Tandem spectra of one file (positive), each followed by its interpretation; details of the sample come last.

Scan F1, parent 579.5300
strong (>30%): 95.0851 [C7H11+] 109.1009 [C8H13+] 579.5327 [precursor]
medium (5-30%): 97.1007 [C7H13+] 111.1165 [C8H15+] 123.1166 [C9H15+] 137.1323 [C10H17+] 239.2366 [C16H31O+] 267.2680 [C18H35O+]
weak (<5%): 93.0694 96.0884 98.1040 99.0799 99.1165 107.0854 110.1041 112.1197 121.1009 [C9H13+] 122.1040 124.1200 125.1323 [C9H17+] 135.1167 [C10H15+] 136.1199 138.1357 139.1474 149.1324 151.1480 [C11H19+] 165.1635 [C12H21+] 179.1790 193.1949 221.2258 [C16H29+] 240.2395 247.2417 249.2574 [C18H33+] 265.2526 266.2558
What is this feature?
Tentative composition C37H71O4+. tR 28.9 min.

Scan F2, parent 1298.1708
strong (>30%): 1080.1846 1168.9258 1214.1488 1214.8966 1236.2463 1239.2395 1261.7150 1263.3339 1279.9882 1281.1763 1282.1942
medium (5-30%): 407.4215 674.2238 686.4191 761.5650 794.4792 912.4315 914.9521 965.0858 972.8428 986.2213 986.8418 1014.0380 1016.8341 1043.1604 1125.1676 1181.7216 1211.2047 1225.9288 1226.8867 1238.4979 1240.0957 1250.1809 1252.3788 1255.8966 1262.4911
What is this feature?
Tentative composition C90H153O4+. Another ion of the same compound would help confirm this. tR 29.7 min.

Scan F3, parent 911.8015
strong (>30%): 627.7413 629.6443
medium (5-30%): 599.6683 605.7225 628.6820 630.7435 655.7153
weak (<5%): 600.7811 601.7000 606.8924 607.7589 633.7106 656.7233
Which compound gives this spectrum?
The ion is C57H108NaO6+. A better scan would help confirm this. tR 29.6 min.

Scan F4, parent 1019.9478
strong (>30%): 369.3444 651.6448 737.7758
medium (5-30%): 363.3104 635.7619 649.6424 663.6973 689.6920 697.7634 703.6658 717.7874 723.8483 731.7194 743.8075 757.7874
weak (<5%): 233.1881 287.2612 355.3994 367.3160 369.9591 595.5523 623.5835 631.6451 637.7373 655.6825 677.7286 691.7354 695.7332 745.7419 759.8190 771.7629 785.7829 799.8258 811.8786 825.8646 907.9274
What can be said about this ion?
Tentative composition C72H123O2+. A better scan would help confirm this. Some main peaks are unassigned, so the spectrum may be mixed. tR 29.4 min.

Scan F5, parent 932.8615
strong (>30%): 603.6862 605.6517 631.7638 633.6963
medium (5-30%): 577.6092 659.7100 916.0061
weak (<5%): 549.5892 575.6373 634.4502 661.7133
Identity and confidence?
Tentative composition C59H114NO6+. A better scan would help confirm this. tR 29.6 min.

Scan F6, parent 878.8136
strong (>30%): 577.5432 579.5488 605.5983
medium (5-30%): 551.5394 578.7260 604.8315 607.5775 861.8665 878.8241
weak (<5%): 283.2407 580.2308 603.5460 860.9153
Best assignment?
The ion is C55H108NO6+. A better scan would help confirm this. tR 29.2 min.

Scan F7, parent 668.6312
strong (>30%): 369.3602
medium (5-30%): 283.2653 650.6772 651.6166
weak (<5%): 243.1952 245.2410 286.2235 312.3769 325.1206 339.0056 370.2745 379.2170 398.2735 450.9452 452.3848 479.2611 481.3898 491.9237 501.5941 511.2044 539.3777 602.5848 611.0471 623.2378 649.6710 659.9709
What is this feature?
Tentative composition C45H82NO2+. Confidence 0.54. tR 29.4 min.

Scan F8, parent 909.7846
strong (>30%): 625.5671 627.5662 [C40H76NaO3+]
medium (5-30%): 605.5961 626.4993 628.5028 653.6801 [C43H89O3+]
weak (<5%): 599.5884 603.5903 607.5864 608.6026
Which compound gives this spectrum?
C57H106NaO6+; most likely C57H106O6 as [M+Na]+. No structure assigned. A better scan would help confirm this. Confidence 0.89. tR 28.9 min.

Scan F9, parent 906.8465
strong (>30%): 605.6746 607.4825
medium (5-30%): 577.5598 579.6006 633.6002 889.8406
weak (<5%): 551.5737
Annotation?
Tentative composition C57H112NO6+. tR 29.6 min.

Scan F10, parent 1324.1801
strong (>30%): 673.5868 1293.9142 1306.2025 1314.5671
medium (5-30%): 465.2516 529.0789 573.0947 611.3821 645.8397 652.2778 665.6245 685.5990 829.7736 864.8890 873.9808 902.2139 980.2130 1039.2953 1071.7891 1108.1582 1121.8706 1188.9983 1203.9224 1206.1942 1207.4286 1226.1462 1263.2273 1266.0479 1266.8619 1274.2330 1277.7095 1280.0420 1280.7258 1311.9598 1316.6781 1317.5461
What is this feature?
Tentative composition C90H156NaO4+. Another ion of the same compound would help confirm this. tR 29.4 min.

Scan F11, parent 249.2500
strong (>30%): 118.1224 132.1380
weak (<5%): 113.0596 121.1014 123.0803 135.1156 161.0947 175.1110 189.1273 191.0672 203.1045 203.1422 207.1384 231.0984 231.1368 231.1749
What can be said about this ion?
Formula: undetermined. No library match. tR 29.3 min.

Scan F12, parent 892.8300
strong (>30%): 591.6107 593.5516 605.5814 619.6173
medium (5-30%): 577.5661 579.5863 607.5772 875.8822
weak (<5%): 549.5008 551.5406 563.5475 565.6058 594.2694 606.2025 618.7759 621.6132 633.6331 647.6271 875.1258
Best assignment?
The ion is C56H110NO6+. A better scan would help confirm this. tR 29.3 min.

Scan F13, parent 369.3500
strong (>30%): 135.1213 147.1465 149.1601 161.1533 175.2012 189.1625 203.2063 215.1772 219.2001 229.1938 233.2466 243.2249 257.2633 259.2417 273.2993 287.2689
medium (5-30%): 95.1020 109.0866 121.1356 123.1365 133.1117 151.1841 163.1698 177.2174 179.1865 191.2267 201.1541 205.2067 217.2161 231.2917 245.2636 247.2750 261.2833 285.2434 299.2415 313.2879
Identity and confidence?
Tentative composition C27H45+. A better scan would help confirm this. Some main peaks are unassigned, so the spectrum may be mixed. tR 29.5 min.

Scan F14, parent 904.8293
strong (>30%): 603.6824 605.5851 [C40H77O3+]
medium (5-30%): 631.6173 887.8522
weak (<5%): 577.5677 606.2827 607.5463
Identity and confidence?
C57H110NO6+; most likely C57H106O6 as [M+NH4]+. No structure assigned. A better scan would help confirm this. Confidence 0.93. tR 28.9 min.

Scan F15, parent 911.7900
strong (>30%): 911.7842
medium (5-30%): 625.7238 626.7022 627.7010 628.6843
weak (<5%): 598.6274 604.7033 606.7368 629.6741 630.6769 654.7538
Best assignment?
Tentative composition C57H106NaO6+. What was isolated is the M+2 isotope of that ion. tR 29.1 min.

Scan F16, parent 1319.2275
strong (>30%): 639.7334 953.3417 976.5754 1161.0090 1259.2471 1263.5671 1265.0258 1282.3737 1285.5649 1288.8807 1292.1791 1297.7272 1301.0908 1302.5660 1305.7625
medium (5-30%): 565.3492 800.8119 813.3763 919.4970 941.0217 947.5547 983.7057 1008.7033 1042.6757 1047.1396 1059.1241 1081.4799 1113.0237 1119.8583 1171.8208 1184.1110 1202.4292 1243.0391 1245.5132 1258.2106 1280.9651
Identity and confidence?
Tentative composition C90H160NO4+. Another ion of the same compound would help confirm this. tR 29.4 min.

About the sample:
Instrument: LTQ Velos ETD
Study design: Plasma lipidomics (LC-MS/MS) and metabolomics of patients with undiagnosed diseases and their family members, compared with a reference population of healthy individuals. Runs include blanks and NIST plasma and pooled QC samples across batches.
Method: LC-MS/MS lipidomics, positive mode
Run type: pooled QC
Data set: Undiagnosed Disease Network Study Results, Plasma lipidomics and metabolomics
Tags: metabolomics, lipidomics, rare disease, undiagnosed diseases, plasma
